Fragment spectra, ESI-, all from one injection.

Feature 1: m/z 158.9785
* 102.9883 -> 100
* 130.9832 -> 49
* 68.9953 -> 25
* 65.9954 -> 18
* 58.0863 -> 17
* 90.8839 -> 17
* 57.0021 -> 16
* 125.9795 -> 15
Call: Likely magnesium adduct ion: MgC3H3O6-. This scan alone may not settle the call. (p = 0.84). RT = 2.4 min Collision energy 35.

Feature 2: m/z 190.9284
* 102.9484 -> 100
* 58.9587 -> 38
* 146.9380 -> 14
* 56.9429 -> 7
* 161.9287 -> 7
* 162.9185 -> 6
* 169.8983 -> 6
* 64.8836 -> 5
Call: Likely inorganic or metal-containing ion. (p = 0.80). RT = 2.4 min Collision energy 35.

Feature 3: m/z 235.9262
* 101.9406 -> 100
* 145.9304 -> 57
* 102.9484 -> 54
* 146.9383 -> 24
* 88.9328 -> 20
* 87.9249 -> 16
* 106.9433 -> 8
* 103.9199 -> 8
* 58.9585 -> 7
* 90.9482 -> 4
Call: Likely inorganic or metal-containing ion. (p = 0.80). RT = 2.4 min Collision energy 35.

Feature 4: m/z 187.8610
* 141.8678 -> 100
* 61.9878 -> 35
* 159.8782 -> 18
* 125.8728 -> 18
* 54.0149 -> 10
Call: Likely inorganic or metal-containing ion. (p = 0.80). RT = 2.4 min Collision energy 35.

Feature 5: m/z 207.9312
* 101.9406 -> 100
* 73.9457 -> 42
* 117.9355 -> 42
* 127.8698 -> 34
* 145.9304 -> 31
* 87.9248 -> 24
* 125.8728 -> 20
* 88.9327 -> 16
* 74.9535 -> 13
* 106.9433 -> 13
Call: Likely inorganic or metal-containing ion. (p = 0.80). RT = 2.4 min Collision energy 35.

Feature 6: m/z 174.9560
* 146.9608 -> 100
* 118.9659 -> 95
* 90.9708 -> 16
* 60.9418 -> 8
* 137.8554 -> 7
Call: Likely calcium adduct ion: CaC3H3O6-. (p = 0.89). RT = 2.4 min Collision energy 35.

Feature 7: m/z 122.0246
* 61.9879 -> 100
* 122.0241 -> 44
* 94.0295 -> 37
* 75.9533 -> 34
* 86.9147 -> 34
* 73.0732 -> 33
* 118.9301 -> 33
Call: Likely inorganic or metal-containing ion. (p = 0.65). RT = 2.4 min Collision energy 35.

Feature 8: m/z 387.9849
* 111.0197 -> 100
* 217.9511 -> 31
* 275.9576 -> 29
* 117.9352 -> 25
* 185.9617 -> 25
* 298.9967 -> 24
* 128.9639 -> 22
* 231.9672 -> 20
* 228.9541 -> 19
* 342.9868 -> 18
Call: Likely inorganic or metal-containing ion. (p = 0.80). RT = 2.4 min Collision energy 35.

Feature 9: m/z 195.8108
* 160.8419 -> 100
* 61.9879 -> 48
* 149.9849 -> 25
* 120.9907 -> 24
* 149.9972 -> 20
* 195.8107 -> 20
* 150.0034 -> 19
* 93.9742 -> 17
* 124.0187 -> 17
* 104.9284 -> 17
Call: Likely inorganic or metal-containing ion. (p = 0.80). RT = 2.3 min Collision energy 35.

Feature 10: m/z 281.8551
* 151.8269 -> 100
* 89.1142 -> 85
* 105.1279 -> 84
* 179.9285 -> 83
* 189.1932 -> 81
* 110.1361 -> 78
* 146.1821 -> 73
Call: Likely inorganic or metal-containing ion. This scan alone may not settle the call. (p = 0.78). RT = 2.3 min Collision energy 35.

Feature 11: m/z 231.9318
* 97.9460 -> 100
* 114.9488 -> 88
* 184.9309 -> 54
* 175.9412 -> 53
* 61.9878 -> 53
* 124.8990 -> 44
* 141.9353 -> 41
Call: Likely inorganic or metal-containing ion. (p = 0.80). RT = 2.4 min Collision energy 35.

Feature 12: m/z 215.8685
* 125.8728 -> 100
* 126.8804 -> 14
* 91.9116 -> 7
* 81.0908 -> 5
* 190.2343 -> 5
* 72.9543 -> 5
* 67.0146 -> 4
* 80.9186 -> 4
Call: Likely inorganic or metal-containing ion. (p = 0.80). RT = 2.3 min Collision energy 35.

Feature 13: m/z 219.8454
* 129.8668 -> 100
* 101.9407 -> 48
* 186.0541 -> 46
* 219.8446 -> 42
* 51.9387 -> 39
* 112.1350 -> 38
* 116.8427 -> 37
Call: Likely inorganic or metal-containing ion. (p = 0.65). RT = 2.3 min Collision energy 35.

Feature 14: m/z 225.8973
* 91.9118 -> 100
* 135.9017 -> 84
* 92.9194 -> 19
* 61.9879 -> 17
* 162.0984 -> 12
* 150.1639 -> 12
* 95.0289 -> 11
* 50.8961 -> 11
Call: Likely inorganic or metal-containing ion. (p = 0.80). RT = 2.3 min Collision energy 35.

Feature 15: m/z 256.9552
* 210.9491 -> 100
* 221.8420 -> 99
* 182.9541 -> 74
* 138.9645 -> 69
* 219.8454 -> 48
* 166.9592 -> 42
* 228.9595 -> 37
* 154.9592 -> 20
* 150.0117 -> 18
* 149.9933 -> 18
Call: Likely inorganic or metal-containing ion. (p = 0.80). RT = 2.4 min Collision energy 35.

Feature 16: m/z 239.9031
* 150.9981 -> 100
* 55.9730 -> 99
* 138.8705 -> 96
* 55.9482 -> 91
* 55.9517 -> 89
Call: Likely inorganic or metal-containing ion. (p = 0.65). RT = 2.3 min Collision energy 35.

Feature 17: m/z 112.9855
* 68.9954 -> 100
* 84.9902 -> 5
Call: Losses from the precursor: CO2 to 68.9954. Main product ions: 84.9902 CF3O-, 68.9954 CF3-. [M-H]- of C2HF3O2; best candidate, uncertain: Trifluoroacetic acid, O=C(O)C(F)(F)F. Class: Carboxylic acids and derivatives. (p = 0.69). RT = 2.4 min Collision energy 35.
Candidates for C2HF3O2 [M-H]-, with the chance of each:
  Trifluoroacetic acid, O=C(O)C(F)(F)F, p=69%
  not listed, p=31%

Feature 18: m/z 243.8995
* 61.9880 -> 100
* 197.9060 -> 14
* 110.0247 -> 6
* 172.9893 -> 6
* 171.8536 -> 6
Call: Likely inorganic or metal-containing ion. This scan alone may not settle the call. (p = 0.78). RT = 2.3 min Collision energy 35.

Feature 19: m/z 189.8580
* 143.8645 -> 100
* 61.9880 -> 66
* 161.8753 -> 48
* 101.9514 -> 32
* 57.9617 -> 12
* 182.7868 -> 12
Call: Likely inorganic or metal-containing ion. (p = 0.80). RT = 2.3 min Collision energy 35.

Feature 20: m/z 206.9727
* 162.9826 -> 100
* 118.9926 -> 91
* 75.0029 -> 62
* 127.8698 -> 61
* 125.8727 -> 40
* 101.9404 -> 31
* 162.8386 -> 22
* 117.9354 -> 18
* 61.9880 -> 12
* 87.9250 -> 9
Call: Likely inorganic or metal-containing ion. (p = 0.80). RT = 2.3 min Collision energy 35.

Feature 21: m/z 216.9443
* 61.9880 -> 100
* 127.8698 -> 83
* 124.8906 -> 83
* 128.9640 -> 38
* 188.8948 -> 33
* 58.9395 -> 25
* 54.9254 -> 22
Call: Likely inorganic or metal-containing ion. (p = 0.80). RT = 2.3 min Collision energy 35.

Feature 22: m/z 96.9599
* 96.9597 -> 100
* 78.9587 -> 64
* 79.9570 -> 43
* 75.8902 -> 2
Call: Likely inorganic or metal-containing ion. This scan alone may not settle the call. (p = 0.78). RT = 2.4 min Collision energy 35.

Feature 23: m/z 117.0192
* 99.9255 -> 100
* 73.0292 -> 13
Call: Likely inorganic or metal-containing ion. (p = 0.65) The spectrum may be mixed. RT = 2.4 min Collision energy 35.

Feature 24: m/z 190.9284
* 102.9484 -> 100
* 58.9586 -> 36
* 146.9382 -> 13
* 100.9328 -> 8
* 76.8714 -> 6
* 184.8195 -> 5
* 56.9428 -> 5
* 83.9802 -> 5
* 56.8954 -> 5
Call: Likely inorganic or metal-containing ion. (p = 0.80). RT = 2.3 min Collision energy 35.

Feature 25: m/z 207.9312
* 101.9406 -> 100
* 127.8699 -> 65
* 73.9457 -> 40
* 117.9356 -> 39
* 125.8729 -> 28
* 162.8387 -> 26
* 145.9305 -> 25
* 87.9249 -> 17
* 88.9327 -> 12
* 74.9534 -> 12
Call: Likely inorganic or metal-containing ion. (p = 0.80). RT = 2.3 min Collision energy 35.

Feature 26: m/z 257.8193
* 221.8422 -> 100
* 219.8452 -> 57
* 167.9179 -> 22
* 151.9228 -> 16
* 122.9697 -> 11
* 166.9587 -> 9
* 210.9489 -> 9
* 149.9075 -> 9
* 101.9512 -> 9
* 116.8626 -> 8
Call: Likely inorganic or metal-containing ion. (p = 0.80). RT = 2.3 min Collision energy 35.

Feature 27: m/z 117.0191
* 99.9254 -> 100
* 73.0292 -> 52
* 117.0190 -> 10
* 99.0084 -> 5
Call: Losses from the precursor: CO2 to 73.0292. [M-H]- of C4H6O4, probably Succinic acid, O=C(O)CCC(=O)O. The spectrum may be mixed. RT = 2.3 min Collision energy 35.

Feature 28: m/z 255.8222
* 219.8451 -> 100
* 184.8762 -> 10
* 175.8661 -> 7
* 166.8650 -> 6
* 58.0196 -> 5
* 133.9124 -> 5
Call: Likely inorganic or metal-containing ion. This scan alone may not settle the call. (p = 0.78). RT = 2.3 min Collision energy 35.

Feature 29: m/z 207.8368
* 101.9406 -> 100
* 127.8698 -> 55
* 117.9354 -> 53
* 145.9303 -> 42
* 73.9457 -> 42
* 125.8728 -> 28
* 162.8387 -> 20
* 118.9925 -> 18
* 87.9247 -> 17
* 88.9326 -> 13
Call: Likely inorganic or metal-containing ion. (p = 0.80) The spectrum may be mixed. RT = 2.3 min Collision energy 35.

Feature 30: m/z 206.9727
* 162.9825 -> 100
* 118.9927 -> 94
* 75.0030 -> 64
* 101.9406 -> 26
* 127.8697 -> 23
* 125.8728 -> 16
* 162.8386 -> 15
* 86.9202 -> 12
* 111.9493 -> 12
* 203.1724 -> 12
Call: Likely inorganic or metal-containing ion. (p = 0.80). RT = 2.4 min Collision energy 35.

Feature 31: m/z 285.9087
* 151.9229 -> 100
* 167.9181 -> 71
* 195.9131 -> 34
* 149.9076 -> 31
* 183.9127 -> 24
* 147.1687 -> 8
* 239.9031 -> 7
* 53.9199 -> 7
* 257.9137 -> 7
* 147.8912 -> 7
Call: Likely inorganic or metal-containing ion. (p = 0.80). RT = 2.3 min Collision energy 35.

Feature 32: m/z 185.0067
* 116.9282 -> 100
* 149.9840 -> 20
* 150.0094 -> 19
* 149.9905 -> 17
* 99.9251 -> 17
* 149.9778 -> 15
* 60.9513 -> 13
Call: Ion formula C5H6NaO6-; adduct and structure open. This ion alone may not settle the call. Some main peaks are unassigned, so the spectrum may be mixed. The spectrum may be mixed. RT = 2.4 min Collision energy 35.

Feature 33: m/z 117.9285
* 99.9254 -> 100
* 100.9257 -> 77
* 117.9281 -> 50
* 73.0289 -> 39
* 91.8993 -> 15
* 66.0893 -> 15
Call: Likely inorganic or metal-containing ion. (p = 0.80). RT = 2.4 min Collision energy 35.

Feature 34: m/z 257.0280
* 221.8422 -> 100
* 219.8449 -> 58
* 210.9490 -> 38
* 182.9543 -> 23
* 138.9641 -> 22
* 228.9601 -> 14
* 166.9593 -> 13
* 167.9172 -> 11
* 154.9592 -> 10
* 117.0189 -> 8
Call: Likely inorganic or metal-containing ion. (p = 0.80) The spectrum may be mixed. RT = 2.3 min Collision energy 35.

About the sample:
Organism or sample type: Vibrio cholerae
Instrument: Thermo Fusion Orbitrap
Method: rp neg
Strain: N16961 background
Material: bacterial cells
Run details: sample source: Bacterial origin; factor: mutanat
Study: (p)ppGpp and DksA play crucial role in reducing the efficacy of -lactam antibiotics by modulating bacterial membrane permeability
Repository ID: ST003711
